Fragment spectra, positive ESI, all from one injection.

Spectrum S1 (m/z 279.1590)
149.0233:1000 (C8H5O3+ (C8H18O lost)),137.0961:391 (C9H13O+ (C7H10O3 lost)),261.2197:350,109.1015:330 (C8H13+ (C8H10O4 lost)),123.0805:286 (C8H11O+ (C8H12O3 lost)),95.0856:282 (C7H11+ (C9H12O4 lost)),221.1152:239,121.1011:210 (C9H13+ (C7H10O4 lost))
116.9678:195,135.1167:178 (C10H15+ (C6H8O4 lost)),139.1117:169 (C9H15O+ (C7H8O3 lost)),123.1168:165 (C9H15+ (C7H8O4 lost)),151.1123:164 (C10H15O+ (C6H8O3 lost)),261.1711:140,107.0859:138 (C8H11+ (C8H12O4 lost)),191.1045:131
149.1325:130 (C11H17+ (C5H6O4 lost)),243.2112:128,193.1588:121 (C13H21O+ (C3H2O3 lost)),177.1272:120 (C12H17O+ (C4H6O3 lost)),111.0808:115 (C7H11O+ (C9H12O3 lost)),201.0453:114,149.0965:112 (C10H13O+ (C6H10O3 lost)),137.1326:106 (C10H17+ (C6H6O4 lost))
221.1522:106,191.1438:105 (C13H19O+ (C3H4O3 lost)),219.1369:96 (C14H19O2+ (C2H4O2 lost)),133.1012:96 (C10H13+ (C6H10O4 lost)),125.0957:95 (C8H13O+ (C8H10O3 lost)),97.1014:94 (C7H13+ (C9H10O4 lost)),203.1801:92,147.1174:89 (C11H15+ (C5H8O4 lost))
221.1895:86,97.0650:85 (C6H9O+ (C10H14O3 lost)),261.1432:85,99.0444:84 (C5H7O2+ (C11H16O2 lost))
Annotation: Ion C16H23O4+, likely [M+H]+ of C16H22O4; structure open. Class: Benzene and substituted derivatives. Retention 5131 s.
Structure candidates for C16H22O4 [M+H]+, most likely first: Dibutyl phthalate, CCCCOC(=O)c1ccccc1C(=O)OCCCC: 20% | MEHP, CCCCC(CC)COC(=O)c1ccccc1C(=O)O: 7% | Diisobutyl phthalate, CC(C)COC(=O)c1ccccc1C(=O)OCC(C)C: 7% | Octyl hydrogen phthalate, CCCCCCCCOC(=O)c1ccccc1C(=O)O: 5% | something else: 61%

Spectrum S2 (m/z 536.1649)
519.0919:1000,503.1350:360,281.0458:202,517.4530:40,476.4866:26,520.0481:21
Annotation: Likely siloxane background ion. This scan alone may not settle the call. Retention 5166 s.

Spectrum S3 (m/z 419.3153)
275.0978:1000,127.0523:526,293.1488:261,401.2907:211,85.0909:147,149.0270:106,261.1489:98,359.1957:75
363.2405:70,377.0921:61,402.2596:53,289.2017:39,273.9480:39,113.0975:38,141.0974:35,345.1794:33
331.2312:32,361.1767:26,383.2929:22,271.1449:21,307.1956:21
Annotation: Tentative composition C26H43O4+. This scan alone may not settle the call. Some main peaks are unassigned, so the spectrum may be mixed. Retention 5158 s.

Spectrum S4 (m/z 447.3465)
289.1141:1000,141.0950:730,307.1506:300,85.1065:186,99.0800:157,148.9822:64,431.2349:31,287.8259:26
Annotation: Ion C28H47O4+, likely [M+H]+ of C28H46O4; structure open. Some main peaks are unassigned, so the spectrum may be mixed. Retention 5170 s.

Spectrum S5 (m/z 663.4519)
495.2658:1000 (C30H40O4P+ (C12H24 lost)),551.3279:632 (C34H48O4P+ (C8H16 lost)),607.3909:153 (C38H56O4P+ (C4H8 lost)),439.2032:138 (C26H32O4P+),427.0638:35
Annotation: Likely Tris(2,4-di-tert-butylphenyl)phosphate, CC(C)(C)c1ccc(OP(=O)(Oc2ccc(C(C)(C)C)cc2C(C)(C)C)Oc2ccc(C(C)(C)C)cc2C(C)(C)C)c(C(C)(C)C)c1 (C42H63O4P, [M+H]+). Class: Organic phosphoric acids and derivatives. Retention 5177 s.
Structure candidates for C42H63O4P [M+H]+, most likely first: Tris(2,4-di-tert-butylphenyl)phosphate, CC(C)(C)c1ccc(OP(=O)(Oc2ccc(C(C)(C)C)cc2C(C)(C)C)Oc2ccc(C(C)(C)C)cc2C(C)(C)C)c(C(C)(C)C)c1: 80% | tris(3,5-ditert-butylphenyl) phosphate, CC(C)(C)c1cc(OP(=O)(Oc2cc(C(C)(C)C)cc(C(C)(C)C)c2)Oc2cc(C(C)(C)C)cc(C(C)(C)C)c2)cc(C(C)(C)C)c1: 4% | something else: 16%

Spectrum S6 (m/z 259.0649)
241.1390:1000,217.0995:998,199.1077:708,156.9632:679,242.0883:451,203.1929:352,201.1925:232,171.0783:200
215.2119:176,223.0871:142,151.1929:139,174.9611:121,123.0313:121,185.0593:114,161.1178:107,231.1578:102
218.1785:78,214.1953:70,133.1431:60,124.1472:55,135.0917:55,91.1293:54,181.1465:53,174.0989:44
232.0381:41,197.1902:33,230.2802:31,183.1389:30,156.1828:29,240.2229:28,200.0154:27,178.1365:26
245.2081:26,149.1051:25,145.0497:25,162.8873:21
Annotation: No annotation. Retention 5183 s.

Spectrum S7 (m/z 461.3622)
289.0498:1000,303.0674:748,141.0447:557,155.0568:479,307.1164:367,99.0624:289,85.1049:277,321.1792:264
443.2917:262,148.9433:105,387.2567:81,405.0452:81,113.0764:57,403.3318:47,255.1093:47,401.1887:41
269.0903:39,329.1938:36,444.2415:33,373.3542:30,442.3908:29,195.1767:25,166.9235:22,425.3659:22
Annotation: Ion formula C29H49O4+; adduct and structure open. This scan alone may not settle the call. Some main peaks are unassigned, so the spectrum may be mixed. Retention 5155 s.

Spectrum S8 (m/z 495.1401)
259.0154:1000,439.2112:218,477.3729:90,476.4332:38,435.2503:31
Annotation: Candidate ion formulas, none certain: C25H23N2O9+, score 0.09. Retention 5150 s.

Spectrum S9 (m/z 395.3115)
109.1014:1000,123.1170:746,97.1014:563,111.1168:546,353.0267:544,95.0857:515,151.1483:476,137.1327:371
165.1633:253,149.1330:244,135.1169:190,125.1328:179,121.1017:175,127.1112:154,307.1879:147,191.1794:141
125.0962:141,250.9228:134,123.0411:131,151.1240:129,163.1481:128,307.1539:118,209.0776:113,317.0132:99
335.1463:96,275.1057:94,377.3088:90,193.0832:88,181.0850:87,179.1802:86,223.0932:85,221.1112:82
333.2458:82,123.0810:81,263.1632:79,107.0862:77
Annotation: By mass alone: 165.1633 C12H21+, 163.1481 C12H19+, 151.1483 C11H19+, 149.1330 C11H17+, 137.1327 C10H17+, 135.1169 C10H15+, 125.1328 C9H17+, 123.1170 C9H15+, 123.0810 C8H11O+, 121.1017 C9H13+, 111.1168 C8H15+, 109.1014 C8H13+, 107.0862 C8H11+, 97.1014 C7H13+, 95.0857 C7H11+. Retention 5193 s.

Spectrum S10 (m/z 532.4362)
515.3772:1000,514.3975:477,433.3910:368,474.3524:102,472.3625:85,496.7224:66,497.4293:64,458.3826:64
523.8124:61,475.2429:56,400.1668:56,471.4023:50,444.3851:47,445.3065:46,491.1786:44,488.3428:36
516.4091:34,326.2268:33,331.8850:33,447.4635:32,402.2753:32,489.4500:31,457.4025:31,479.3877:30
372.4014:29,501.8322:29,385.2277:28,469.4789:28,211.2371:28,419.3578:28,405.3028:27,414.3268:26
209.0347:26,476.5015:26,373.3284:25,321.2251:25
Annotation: Tentative composition C33H58NO4+. This scan alone may not settle the call. Retention 5125 s.

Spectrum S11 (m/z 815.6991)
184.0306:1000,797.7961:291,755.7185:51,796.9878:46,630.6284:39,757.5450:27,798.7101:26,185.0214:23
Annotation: Probably SM 42:1;O2, C47H95N2O6P, as [M+H]+. Retention 5172 s.

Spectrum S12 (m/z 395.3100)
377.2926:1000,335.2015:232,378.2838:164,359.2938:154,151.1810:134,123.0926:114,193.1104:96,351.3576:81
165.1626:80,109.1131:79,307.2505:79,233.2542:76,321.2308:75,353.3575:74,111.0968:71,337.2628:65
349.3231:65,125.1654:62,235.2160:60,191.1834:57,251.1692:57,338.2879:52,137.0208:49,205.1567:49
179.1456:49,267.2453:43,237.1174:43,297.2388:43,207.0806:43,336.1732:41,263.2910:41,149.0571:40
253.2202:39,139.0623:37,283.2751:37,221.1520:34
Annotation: Mass differences fit NH3 to 378.2838. By mass alone: 123.0926 C7H11N2+. Retention 5131 s.

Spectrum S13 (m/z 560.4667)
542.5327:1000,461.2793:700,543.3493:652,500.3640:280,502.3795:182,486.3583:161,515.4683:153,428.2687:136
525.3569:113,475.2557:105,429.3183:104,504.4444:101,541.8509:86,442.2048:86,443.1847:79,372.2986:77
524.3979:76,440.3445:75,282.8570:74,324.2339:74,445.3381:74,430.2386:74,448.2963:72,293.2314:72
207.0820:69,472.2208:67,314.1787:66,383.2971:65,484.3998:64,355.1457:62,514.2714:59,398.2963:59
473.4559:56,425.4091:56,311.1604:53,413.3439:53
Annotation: Tentative composition C35H62NO4+. This scan alone may not settle the call. Some main peaks are unassigned, so the spectrum may be mixed. Retention 5147 s.

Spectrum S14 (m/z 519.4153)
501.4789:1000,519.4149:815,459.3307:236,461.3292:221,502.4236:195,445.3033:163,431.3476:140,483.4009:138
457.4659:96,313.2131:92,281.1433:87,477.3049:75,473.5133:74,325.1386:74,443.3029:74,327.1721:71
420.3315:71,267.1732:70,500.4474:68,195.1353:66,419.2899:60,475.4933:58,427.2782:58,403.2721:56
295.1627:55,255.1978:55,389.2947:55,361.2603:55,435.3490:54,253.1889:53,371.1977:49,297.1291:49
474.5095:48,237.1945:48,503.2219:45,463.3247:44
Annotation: Tentative composition C31H55N2O4+. This scan alone may not settle the call. Retention 5138 s.

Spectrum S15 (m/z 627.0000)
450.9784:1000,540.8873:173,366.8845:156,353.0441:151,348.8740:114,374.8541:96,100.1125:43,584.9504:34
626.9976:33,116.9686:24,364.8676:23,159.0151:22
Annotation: Likely inorganic or metal-containing ion. Retention 5167 s.

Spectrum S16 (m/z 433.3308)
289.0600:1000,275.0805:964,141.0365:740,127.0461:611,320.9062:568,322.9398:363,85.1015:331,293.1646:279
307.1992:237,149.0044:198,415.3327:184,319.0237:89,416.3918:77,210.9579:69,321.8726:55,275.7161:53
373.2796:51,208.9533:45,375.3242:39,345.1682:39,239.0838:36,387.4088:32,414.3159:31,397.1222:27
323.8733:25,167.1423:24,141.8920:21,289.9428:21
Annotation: Tentative composition C27H45O4+. Some main peaks are unassigned, so the spectrum may be mixed. Retention 5177 s.

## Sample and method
Organism or sample type: Mus musculus
Instrument: LTQ Orbitrap Velos
Study design: Mouse lungs were collected after infection with wild-type H7N9 influenza virus, mutant H7N9 viruses or mock inoculum. Lipidomics was measured at 1, 2, 4 and 7 days post infection to follow the host lipid response over time.
Preparation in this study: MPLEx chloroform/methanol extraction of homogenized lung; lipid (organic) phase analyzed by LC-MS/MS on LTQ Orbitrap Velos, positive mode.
Time: 1 days
Method: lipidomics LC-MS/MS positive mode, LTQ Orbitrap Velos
Material: lung
Study: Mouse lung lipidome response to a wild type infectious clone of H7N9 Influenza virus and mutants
